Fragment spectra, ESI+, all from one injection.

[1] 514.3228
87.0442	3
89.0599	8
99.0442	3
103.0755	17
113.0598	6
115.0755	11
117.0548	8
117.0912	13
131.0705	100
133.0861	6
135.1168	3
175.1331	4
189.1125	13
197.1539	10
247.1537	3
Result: Ion C23H48NO11+, likely [M+NH4]+ of C23H44O11; structure open. RT = 455 s.
Peak formulas, by exact mass: m/z 89.0599 C4H9O2+; m/z 103.0755 C5H11O2+; m/z 113.0598 C6H9O2+; m/z 115.0755 C6H11O2+; m/z 117.0548 C5H9O3+; m/z 117.0912 C6H13O2+; m/z 131.0705 C6H11O3+; m/z 175.1331 C9H19O3+; m/z 189.1125 C9H17O4+; m/z 197.1539 C12H21O2+

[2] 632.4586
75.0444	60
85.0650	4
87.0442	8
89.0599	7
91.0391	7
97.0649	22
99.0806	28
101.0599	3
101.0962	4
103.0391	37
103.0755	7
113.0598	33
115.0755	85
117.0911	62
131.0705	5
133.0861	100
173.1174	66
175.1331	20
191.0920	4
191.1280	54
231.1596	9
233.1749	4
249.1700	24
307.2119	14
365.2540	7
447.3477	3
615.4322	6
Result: Tentatively CC(O)COC(C)COC(C)COC(COCC(C)OCC(C)OC(C)CO)COCC(C)OCC(C)OC(C)CO or a related isomer (C30H62O12, [M+NH4]+). RT = 456 s.
Peak formulas, by exact mass: m/z 75.0444 C3H7O2+; m/z 87.0442 C4H7O2+; m/z 89.0599 C4H9O2+; m/z 91.0391 C3H7O3+; m/z 97.0649 C6H9O+; m/z 99.0806 C6H11O+; m/z 101.0962 C6H13O+; m/z 103.0391 C4H7O3+; m/z 103.0755 C5H11O2+; m/z 113.0598 C6H9O2+; m/z 115.0755 C6H11O2+; m/z 117.0911 C6H13O2+; m/z 131.0705 C6H11O3+; m/z 173.1174 C9H17O3+; m/z 175.1331 C9H19O3+; m/z 191.1280 C9H19O4+; m/z 231.1596 C12H23O4+; m/z 249.1700 C12H25O5+; m/z 307.2119 C15H31O6+; m/z 615.4322 C30H63O12+ loss of NH3

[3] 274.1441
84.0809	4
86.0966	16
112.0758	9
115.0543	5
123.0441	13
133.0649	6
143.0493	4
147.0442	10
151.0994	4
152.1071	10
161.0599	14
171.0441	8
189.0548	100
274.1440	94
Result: Tentatively O=C(C=CC=Cc1ccc(O)c(O)c1)N1CCCCC1 or a related isomer (C16H19NO3, [M+H]+). RT = 454 s.
Structure candidates for C16H19NO3 [M+H]+, most likely first: 0.37 O=C(C=CC=Cc1ccc(O)c(O)c1)N1CCCCC1; 0.03 O=C(C=CC=Cc1cccc(O)c1O)N1CCCCC1 (in silico); 0.60 none of these
Peak formulas, by exact mass: m/z 86.0966 C5H12N+ loss of C11H8O3; m/z 112.0758 C6H10NO+ loss of C10H10O2; m/z 115.0543 C9H7+ loss of C7H13NO3; m/z 123.0441 C7H7O2+ loss of C9H13NO; m/z 133.0649 C9H9O+ loss of C7H11NO2; m/z 147.0442 C9H7O2+ loss of C7H13NO; m/z 152.1071 C9H14NO+ loss of C7H6O2; m/z 161.0599 C10H9O2+ loss of C6H11NO; m/z 171.0441 C11H7O2+ loss of C5H13NO; m/z 189.0548 C11H9O3+ loss of C5H11N; m/z 274.1440 precursor

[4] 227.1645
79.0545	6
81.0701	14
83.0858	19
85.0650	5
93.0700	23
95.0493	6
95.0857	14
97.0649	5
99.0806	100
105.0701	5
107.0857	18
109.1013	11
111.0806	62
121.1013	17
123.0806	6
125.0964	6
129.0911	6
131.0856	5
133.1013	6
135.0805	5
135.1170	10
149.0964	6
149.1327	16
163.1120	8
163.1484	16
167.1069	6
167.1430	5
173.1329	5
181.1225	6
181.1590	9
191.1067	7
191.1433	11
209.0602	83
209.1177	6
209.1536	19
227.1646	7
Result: Ion C13H23O3+, likely [M+H]+ of C13H22O3; structure open. RT = 458 s.
Peak formulas, by exact mass: m/z 79.0545 C6H7+ loss of C7H16O3; m/z 81.0701 C6H9+ loss of C7H14O3; m/z 83.0858 C6H11+ loss of C7H12O3; m/z 85.0650 C5H9O+ loss of C8H14O2; m/z 93.0700 C7H9+ loss of C6H14O3; m/z 95.0493 C6H7O+ loss of C7H16O2; m/z 95.0857 C7H11+ loss of C6H12O3; m/z 97.0649 C6H9O+ loss of C7H14O2; m/z 99.0806 C6H11O+ loss of C7H12O2; m/z 105.0701 C8H9+ loss of C5H14O3; m/z 107.0857 C8H11+ loss of C5H12O3; m/z 109.1013 C8H13+ loss of C5H10O3; m/z 111.0806 C7H11O+ loss of C6H12O2; m/z 121.1013 C9H13+ loss of C4H10O3; m/z 123.0806 C8H11O+ loss of C5H12O2; m/z 125.0964 C8H13O+ loss of C5H10O2; m/z 129.0911 C7H13O2+ loss of C6H10O; m/z 131.0856 C10H11+ loss of C3H12O3; m/z 135.1170 C10H15+ loss of C3H8O3; m/z 149.0964 C10H13O+ loss of C3H10O2; m/z 149.1327 C11H17+ loss of C2H6O3; m/z 163.1120 C11H15O+ loss of C2H8O2; m/z 163.1484 C12H19+ loss of CH2O2 + H2O; m/z 167.1069 C10H15O2+ loss of C3H8O; m/z 167.1430 C11H19O+ loss of C2H4O2; m/z 173.1329 C13H17+ loss of 3 H2O; m/z 181.1225 C11H17O2+ loss of C2H6O; m/z 181.1590 C12H21O+ loss of CH2O2; m/z 191.1433 C13H19O+ loss of 2 H2O; m/z 209.1536 C13H21O2+ loss of H2O; m/z 227.1646 precursor

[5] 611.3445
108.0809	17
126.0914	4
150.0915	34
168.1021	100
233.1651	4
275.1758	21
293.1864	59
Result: Formula candidates: C33H47N4O7+, score 0.80. The first would be C33H46N4O7 as [M+H]+. If C33H47N4O7+: fragments: 293.1864 C16H25N2O3+, 275.1758 C16H23N2O2+, 233.1651 C14H21N2O+, 168.1021 C9H14NO2+, 150.0915 C9H12NO+, 126.0914 C7H12NO+, 108.0809 C7H10N+. RT = 459 s

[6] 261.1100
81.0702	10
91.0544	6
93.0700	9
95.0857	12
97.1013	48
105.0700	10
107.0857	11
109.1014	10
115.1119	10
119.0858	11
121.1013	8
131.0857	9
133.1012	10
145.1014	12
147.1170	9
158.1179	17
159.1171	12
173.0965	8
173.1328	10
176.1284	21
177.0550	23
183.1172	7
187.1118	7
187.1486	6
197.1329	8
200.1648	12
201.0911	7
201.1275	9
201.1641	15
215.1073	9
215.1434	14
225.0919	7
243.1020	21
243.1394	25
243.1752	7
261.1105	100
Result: Ion C13H18NaO4+, likely [M+Na]+ of C13H18O4; structure open. RT = 452 s.
Peak formulas, by exact mass: m/z 81.0702 C6H9+ loss of C7H9NaO4; m/z 91.0544 C7H7+ loss of C6H11NaO4; m/z 93.0700 C7H9+ loss of C6H9NaO4; m/z 95.0857 C7H11+ loss of C6H7NaO4; m/z 97.1013 C7H13+ loss of C6H5NaO4; m/z 105.0700 C8H9+ loss of C5H9NaO4; m/z 107.0857 C8H11+ loss of C5H7NaO4; m/z 109.1014 C8H13+ loss of C5H5NaO4; m/z 115.1119 C7H15O+ loss of C6H3NaO3; m/z 119.0858 C9H11+ loss of C4H7NaO4; m/z 121.1013 C9H13+ loss of C4H5NaO4; m/z 131.0857 C10H11+ loss of C3H7NaO4; m/z 145.1014 C11H13+ loss of C2H5NaO4; m/z 147.1170 C11H15+ loss of C2H3NaO4; m/z 159.1171 C12H15+ loss of CH3NaO4; m/z 173.0965 C12H13O+ loss of CH5NaO3; m/z 177.0550 C10H9O3+ loss of C3H9NaO; m/z 187.1118 C13H15O+ loss of H3NaO3; m/z 201.0911 C13H13O2+ loss of H5NaO2; m/z 261.1105 precursor

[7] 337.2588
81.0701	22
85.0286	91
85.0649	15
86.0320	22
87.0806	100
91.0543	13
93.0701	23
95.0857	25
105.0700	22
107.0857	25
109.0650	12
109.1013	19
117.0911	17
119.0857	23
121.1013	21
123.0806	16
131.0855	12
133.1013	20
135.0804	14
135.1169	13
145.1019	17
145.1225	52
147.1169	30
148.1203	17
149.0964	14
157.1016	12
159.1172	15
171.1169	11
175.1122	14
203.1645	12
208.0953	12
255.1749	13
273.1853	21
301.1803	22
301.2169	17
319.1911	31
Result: Ion C17H37O6+, likely [M+H]+ of C17H36O6; structure open. Class: Organooxygen compounds. RT = 457 s.
Structure candidates for C17H36O6 [M+H]+, most likely first: 0.34 CCOCC(C)OCC(C)OCC(C)OCC(C)OCC(C)O; 0.13 CCOC(C)COC(C)COC(C)COC(C)COC(C)CO; 0.53 none of these
Peak formulas, by exact mass: m/z 81.0701 C6H9+; m/z 85.0286 C4H5O2+; m/z 85.0649 C5H9O+; m/z 87.0806 C5H11O+; m/z 91.0543 C7H7+; m/z 93.0701 C7H9+; m/z 95.0857 C7H11+; m/z 105.0700 C8H9+; m/z 107.0857 C8H11+; m/z 109.0650 C7H9O+; m/z 109.1013 C8H13+; m/z 117.0911 C6H13O2+; m/z 119.0857 C9H11+; m/z 121.1013 C9H13+; m/z 123.0806 C8H11O+; m/z 131.0855 C10H11+; m/z 135.0804 C9H11O+; m/z 135.1169 C10H15+; m/z 145.1019 C11H13+ loss of C6H24O6; m/z 145.1225 C8H17O2+ loss of C9H20O4; m/z 147.1169 C11H15+ loss of C6H22O6; m/z 149.0964 C10H13O+ loss of C7H24O5; m/z 157.1016 C12H13+ loss of C5H24O6; m/z 159.1172 C12H15+ loss of C5H22O6; m/z 171.1169 C13H15+ loss of C4H22O6; m/z 175.1122 C12H15O+ loss of C5H22O5; m/z 203.1645 C11H23O3+ loss of C6H14O3

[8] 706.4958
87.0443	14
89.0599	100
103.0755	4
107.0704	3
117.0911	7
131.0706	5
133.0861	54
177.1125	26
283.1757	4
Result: Best ion formula, uncertain: C33H72NO14+. RT = 452 s.
Peak formulas, by exact mass: m/z 87.0443 C4H7O2+; m/z 89.0599 C4H9O2+; m/z 117.0911 C6H13O2+; m/z 131.0706 C6H11O3+; m/z 177.1125 C8H17O4+

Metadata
Source given for the study: environmental samples
Mass spectrometer: Q Exactive
Study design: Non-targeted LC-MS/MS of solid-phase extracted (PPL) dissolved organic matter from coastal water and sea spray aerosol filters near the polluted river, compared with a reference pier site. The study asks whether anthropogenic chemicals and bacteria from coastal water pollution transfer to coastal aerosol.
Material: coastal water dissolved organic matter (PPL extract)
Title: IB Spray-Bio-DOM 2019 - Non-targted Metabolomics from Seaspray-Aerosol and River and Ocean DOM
